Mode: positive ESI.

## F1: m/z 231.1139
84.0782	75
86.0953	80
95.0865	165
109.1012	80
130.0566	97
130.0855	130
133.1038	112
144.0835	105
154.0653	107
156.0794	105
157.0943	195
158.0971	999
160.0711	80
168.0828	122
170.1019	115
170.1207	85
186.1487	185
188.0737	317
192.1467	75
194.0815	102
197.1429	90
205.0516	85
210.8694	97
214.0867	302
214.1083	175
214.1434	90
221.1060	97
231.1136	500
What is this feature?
C13H15N2O2+; most likely C13H14N2O2 as [M+H]+. No structure assigned. RT = 135 s

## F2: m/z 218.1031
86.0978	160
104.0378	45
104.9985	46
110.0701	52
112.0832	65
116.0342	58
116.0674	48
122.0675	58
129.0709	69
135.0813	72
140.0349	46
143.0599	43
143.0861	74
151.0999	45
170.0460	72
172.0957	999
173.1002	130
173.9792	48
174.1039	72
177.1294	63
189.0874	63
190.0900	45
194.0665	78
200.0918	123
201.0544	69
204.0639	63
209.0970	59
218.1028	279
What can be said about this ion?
C9H16NO5+; most likely C9H15NO5 as [M+H]+. No structure assigned. RT = 137 s

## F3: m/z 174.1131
86.0960	423	C5H12N+ (loss of C3H4O3)
128.0495	100
128.1077	886	C7H14NO+ (loss of CH2O2)
129.1071	47
132.0450	56
132.1017	307	C6H14NO2+ (loss of C2H2O)
146.0600	999
147.0636	116
156.1027	197	C8H14NO2+ (loss of H2O)
174.1136	380	C8H16NO3+ (precursor)
Annotation?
C8H16NO3+; most likely C8H15NO3 as [M+H]+. No structure assigned. Estimated probability 0.97. RT = 139 s.
Possible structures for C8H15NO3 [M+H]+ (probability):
N-acetyl-l-leucine, CC(=O)NC(CC(C)C)C(=O)O: 37%
N-acetyl-d-norleucine, CCCCC(NC(C)=O)C(=O)O: 7%
N-Acetyl-allo-isoleucine, CCC(C)C(NC(C)=O)C(=O)O: 4%
other: 52%

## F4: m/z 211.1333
81.0688	134	C6H9+ (loss of C6H10O3)
83.0495	103	C5H7O+ (loss of C7H12O2)
91.0548	56	C7H7+ (loss of C5H12O3)
105.0680	62
121.0852	134	C5H13O3+ (loss of C7H6)
123.1176	85	C9H15+ (loss of C3H4O3)
130.0596	43
131.0838	78
133.1013	599	C10H13+ (loss of C2H6O3)
145.0982	38
146.0612	172
147.0785	80
147.1186	195
148.1261	50
149.0987	53
151.1135	433
152.1142	93
155.0708	67	C8H11O3+ (piece *CC1C(=O)CCC1CC(=O)O)
159.0849	49
165.1020	68
165.1264	60	C11H17O+ (loss of CH2O2)
167.1410	56
175.1132	217	C12H15O+ (loss of 2 H2O)
186.0285	39
189.1189	43
192.0712	48
193.1226	655	C12H17O2+ (loss of H2O)
211.1342	999	C12H19O3+ (precursor)
Best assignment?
[M+H]+ of C12H18O3, probably Jasmonic acid, CCC=CCC1C(=O)CCC1CC(=O)O. Estimated probability 0.77. RT = 141 s.
Possible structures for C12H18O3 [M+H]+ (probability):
Jasmonic acid, CCC=CCC1C(=O)CCC1CC(=O)O: 77%
other: 23%

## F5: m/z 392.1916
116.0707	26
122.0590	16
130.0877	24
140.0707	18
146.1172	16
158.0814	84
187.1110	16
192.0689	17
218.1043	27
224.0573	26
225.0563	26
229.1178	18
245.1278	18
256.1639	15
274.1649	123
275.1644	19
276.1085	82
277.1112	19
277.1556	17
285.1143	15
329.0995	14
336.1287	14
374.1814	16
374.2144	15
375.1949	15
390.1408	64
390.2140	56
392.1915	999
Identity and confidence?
Losses from the precursor: H2O to 374.1814, C4H8 to 336.1287. By mass alone: 116.0707 C5H10NO2+. No confident formula. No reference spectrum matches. RT = 143 s

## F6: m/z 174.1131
86.0962	835	C5H12N+ (loss of C3H4O3)
87.1003	71
128.0521	48
128.1078	999	C7H14NO+ (loss of CH2O2)
129.1085	95
132.0446	66
132.1022	878	C6H14NO2+ (loss of C2H2O)
143.0560	58
146.0600	964
147.0603	105
156.1016	278	C8H14NO2+ (loss of H2O)
174.1123	632	C8H16NO3+ (precursor)
What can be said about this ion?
[M+H]+ of C8H15NO3; a weak lead is N-acetyl-l-leucine, CC(=O)NC(CC(C)C)C(=O)O or something close to it. Likely class: Carboxylic acids and derivatives. Estimated probability 0.58. RT = 144 s.
Possible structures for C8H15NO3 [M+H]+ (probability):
N-acetyl-l-leucine, CC(=O)NC(CC(C)C)C(=O)O: 58%
N-acetyl-d-norleucine, CCCCC(NC(C)=O)C(=O)O: 3%
other: 39%

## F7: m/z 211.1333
91.0553	99	C7H7+ (loss of C5H12O3)
94.0655	48
109.1038	50
123.1160	63	C9H15+ (loss of C3H4O3)
128.1445	53
132.0938	101	C10H12+•
133.1014	457	C10H13+ (loss of C2H6O3)
137.0601	80	C8H9O2+ (loss of C4H10O)
137.1333	48	C10H17+ (loss of C2H2O3)
146.0653	48
146.1016	141
147.1180	78	C11H15+ (loss of CH2O2 + H2O)
150.0533	75
150.1023	98
151.1115	407	C10H15O+ (loss of C2H4O2)
155.0703	213	C8H11O3+ (loss of C4H8)
165.1258	101
175.1110	87	C12H15O+ (loss of 2 H2O)
179.1127	54
180.1094	47
181.1380	51
187.1165	53
189.0435	48
193.0872	48
193.1244	460
195.7755	51
200.0244	48
211.1328	999	C12H19O3+ (precursor)
Best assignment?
The ion is C12H19O3+. Estimated probability 1.00. RT = 144 s

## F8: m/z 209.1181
79.0563	27
91.0559	27
93.0706	31	C7H9+ (loss of C5H8O3)
105.0711	30	C8H9+ (loss of C4H8O3)
119.0848	35	C9H11+ (loss of C3H6O3)
121.0648	73	C8H9O+ (loss of C4H8O2)
121.0942	27
122.0677	30
125.0606	56	C7H9O2+ (loss of C5H8O)
131.0860	275	C10H11+ (loss of C2H6O3)
132.0873	24
135.0794	37	C9H11O+ (loss of C3H6O2)
143.0881	27
145.1011	143	C11H13+ (loss of CH2O2 + H2O)
146.1115	28
147.1150	28
149.0963	169	C10H13O+ (loss of C2H4O2)
150.0985	39
153.0554	60	C8H9O3+ (loss of C4H8)
155.0725	35
163.0620	25
163.1120	100	C11H15O+ (loss of CH2O2)
166.0820	35
167.1074	66	C10H15O2+ (loss of C2H2O)
173.0983	24
191.1078	249	C12H15O2+ (loss of H2O)
192.1124	32
209.1174	999	C12H17O3+ (precursor)
Best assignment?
The ion is C12H17O3+. Estimated probability 1.00. RT = 145 s

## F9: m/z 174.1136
86.0969	390	C5H12N+ (loss of C3H4O3)
122.0194	43
128.0485	55
128.1079	999	C7H14NO+ (loss of CH2O2)
129.1147	41
132.0393	72
132.1028	734	C6H14NO2+ (loss of C2H2O)
133.1040	65
142.0574	46
146.0605	434
151.0521	210
153.1156	41
153.9600	43
156.1037	258
160.0600	150
160.0947	44
174.1132	539	C8H16NO3+ (precursor)
Best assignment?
C8H16NO3+; most likely C8H15NO3 as [M+H]+. No structure assigned. This scan alone may not settle the call. Estimated probability 0.83. RT = 145 s.
Possible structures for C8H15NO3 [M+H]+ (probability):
N-acetyl-l-leucine, CC(=O)NC(CC(C)C)C(=O)O: 20%
N-Acetyl-allo-isoleucine, CCC(C)C(NC(C)=O)C(=O)O: 9%
other: 71%

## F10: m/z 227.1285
79.0542	43	C6H7+ (loss of C6H12O4)
85.0648	536	C5H9O+ (loss of C7H10O3)
86.0680	41
95.9763	43
105.0700	99	C8H9+ (loss of C4H10O4)
119.0852	85	C9H11+ (loss of C3H8O4)
121.1011	92	C9H13+ (loss of C3H6O4)
125.0564	56
128.0619	64
129.0696	76	C10H9+ (loss of C2H10O4)
131.0858	241	C10H11+ (loss of C2H8O4)
135.1151	79
137.0968	73	C9H13O+ (loss of C3H6O3)
145.1035	148
149.0962	420	C10H13O+ (loss of C2H6O3)
150.1010	52
163.1111	149	C11H15O+ (loss of CH2O2 + H2O)
165.0903	97	C10H13O2+ (loss of C2H6O2)
167.0691	45
167.1075	226	C10H15O2+ (loss of C2H4O2)
179.1074	93	C11H15O2+ (loss of CH4O2)
191.0526	43
191.0782	47
191.1089	435
197.1154	45
203.1408	42
209.1168	738	C12H17O3+ (loss of H2O)
227.1287	999	C12H19O4+ (precursor)
Which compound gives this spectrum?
[M+H]+ of C12H18O4; a weak lead is 12-hydroxyjasmonic acid, O=C(O)CC1CCC(=O)C1CC=CCCO or something close to it. Estimated probability 0.69. RT = 145 s.
Possible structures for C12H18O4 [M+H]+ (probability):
12-hydroxyjasmonic acid, O=C(O)CC1CCC(=O)C1CC=CCCO: 45%
4'-hydroxyjasmonic acid, CC(O)C=CCC1C(=O)CCC1CC(=O)O: 3%
other: 52%

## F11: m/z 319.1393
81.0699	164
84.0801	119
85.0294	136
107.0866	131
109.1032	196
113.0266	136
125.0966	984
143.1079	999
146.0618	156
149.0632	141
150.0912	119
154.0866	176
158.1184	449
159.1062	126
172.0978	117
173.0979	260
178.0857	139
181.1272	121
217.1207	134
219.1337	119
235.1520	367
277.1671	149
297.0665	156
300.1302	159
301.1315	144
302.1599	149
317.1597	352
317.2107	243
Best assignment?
Losses from the precursor: C6H8O6 to 143.1079. By mass alone: 158.1184 C8H16NO2+, 143.1079 C8H15O2+, 107.0866 C8H11+, 85.0294 C4H5O2+, 84.0801 C5H10N+, 81.0699 C6H9+. No confident formula. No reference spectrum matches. RT = 147 s

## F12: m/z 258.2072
211.1449	19
222.1861	59	C14H24NO+ (loss of 2 H2O)
240.1963	309	C14H26NO2+ (loss of H2O)
241.2007	45
258.2072	999	C14H28NO3+ (precursor)
Identity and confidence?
C14H28NO3+; most likely C14H27NO3 as [M+H]+. No structure assigned. This scan alone may not settle the call. Estimated probability 0.85. RT = 148 s

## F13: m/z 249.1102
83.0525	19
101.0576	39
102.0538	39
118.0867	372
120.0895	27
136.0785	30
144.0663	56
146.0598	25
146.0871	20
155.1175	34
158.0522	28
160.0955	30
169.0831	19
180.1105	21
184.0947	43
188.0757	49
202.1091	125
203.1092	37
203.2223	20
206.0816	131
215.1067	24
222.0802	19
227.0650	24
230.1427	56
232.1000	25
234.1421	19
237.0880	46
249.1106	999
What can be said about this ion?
Ion formula probably C12H18NaO4+. This ion alone may not settle the call. RT = 149 s

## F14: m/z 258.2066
84.0801	15	C5H10N+ (loss of C9H18O3)
95.0614	10
98.0642	14
98.0969	10	C6H12N+ (loss of C8H16O3)
119.0865	10	C9H11+ (loss of C5H17NO3)
121.1016	8	C9H13+ (loss of C5H15NO3)
123.0443	8	C7H7O2+ (loss of C7H21NO)
130.0856	13	C6H12NO2+ (loss of C8H16O)
158.1155	10
168.1002	12
212.1291	14
221.1196	9
222.1870	34	C14H24NO+ (loss of 2 H2O)
223.1892	11
229.1071	10
231.0996	8
240.1961	204	C14H26NO2+ (loss of H2O)
241.2004	29
248.1324	12
258.2073	999	C14H28NO3+ (precursor)
Which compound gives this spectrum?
C14H28NO3+; most likely C14H27NO3 as [M+H]+. No structure assigned. Estimated probability 0.84. RT = 150 s

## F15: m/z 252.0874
88.0394	49	C3H6NO2+ (loss of C9H8O3)
120.0810	433	C8H10N+ phenylalanine immonium
145.0541	56
146.0622	115
166.0869	63	C9H12NO2+ (piece *NC(Cc1ccccc1)C(=O)O)
188.0708	262	C11H10NO2+ (loss of CH2O2 + H2O)
192.0654	44	C10H10NO3+ (piece *C(=O)NC(Cc1ccccc1)C(=O)O)
206.0811	999	C11H12NO3+ (loss of CH2O2)
207.0839	228
234.0765	92	C12H12NO4+ (loss of H2O)
252.0882	229	C12H14NO5+ (precursor)
Best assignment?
[M+H]+ of C12H13NO5, probably n-carboxyacetyl-d-phenylalanine, O=C(O)CC(=O)NC(Cc1ccccc1)C(=O)O. Estimated probability 0.71. RT = 150 s.
Possible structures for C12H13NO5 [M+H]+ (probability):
n-carboxyacetyl-d-phenylalanine, O=C(O)CC(=O)NC(Cc1ccccc1)C(=O)O: 71%
other: 29%

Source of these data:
Sample origin: Mus musculus
Mass spectrometer: maXis
Preparation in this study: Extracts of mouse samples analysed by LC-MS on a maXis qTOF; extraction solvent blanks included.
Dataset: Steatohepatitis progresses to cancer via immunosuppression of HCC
